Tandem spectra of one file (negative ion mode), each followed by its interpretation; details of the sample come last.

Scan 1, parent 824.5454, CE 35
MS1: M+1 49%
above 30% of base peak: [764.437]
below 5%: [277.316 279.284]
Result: Best ion formula, uncertain: C45H79NO10P-. A better scan would help confirm this. Some main peaks are unassigned, so the spectrum may be mixed. Retention 5378 s.

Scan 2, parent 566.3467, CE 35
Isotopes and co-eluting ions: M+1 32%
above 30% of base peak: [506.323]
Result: Best ion formula, uncertain: C27H53NO9P-. A better scan would help confirm this. Retention 5378 s.

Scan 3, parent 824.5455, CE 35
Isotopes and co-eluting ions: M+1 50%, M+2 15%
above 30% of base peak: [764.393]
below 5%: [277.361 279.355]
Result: Best ion formula, uncertain: C45H79NO10P-. A better scan would help confirm this. Some main peaks are unassigned, so the spectrum may be mixed. Retention 5383 s.

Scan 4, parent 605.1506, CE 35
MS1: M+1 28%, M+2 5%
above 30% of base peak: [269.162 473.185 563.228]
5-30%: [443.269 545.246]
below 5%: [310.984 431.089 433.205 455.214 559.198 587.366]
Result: Best ion formula, uncertain: C28H29O15-. A better scan would help confirm this. Retention 5389 s.

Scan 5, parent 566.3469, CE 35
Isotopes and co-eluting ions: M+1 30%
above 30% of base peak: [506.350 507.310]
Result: Best ion formula, uncertain: C27H53NO9P-. A better scan would help confirm this. Retention 5395 s.

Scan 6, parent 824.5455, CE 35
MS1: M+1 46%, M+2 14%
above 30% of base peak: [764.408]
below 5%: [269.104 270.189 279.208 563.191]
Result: Best ion formula, uncertain: C45H79NO10P-. A better scan would help confirm this. Some main peaks are unassigned, so the spectrum may be mixed. Retention 5405 s.

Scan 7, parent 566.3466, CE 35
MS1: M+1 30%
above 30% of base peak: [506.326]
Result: Best ion formula, uncertain: C27H53NO9P-. Likely class: Glycerophospholipids. A better scan would help confirm this. (p = 0.81). Retention 5406 s.
Assigned peaks: 506.326 = C25H49NO7P- (loss of C2H4O2)

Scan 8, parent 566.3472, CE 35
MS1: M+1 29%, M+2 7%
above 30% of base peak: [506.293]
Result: Best ion formula, uncertain: C27H53NO9P-. A better scan would help confirm this. Retention 5411 s.

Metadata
Listed for the study as a whole: Petroselinum crispum, blank sample
MS platform: LTQ-FT (Thermo Fisher Scientific)
Sample: cultivar: Paramount; treatment: greenhouse grown, 34S labeled; organism: Petroselinum crispum; tissue: shoot
Project: LC-MS analysis of parsley
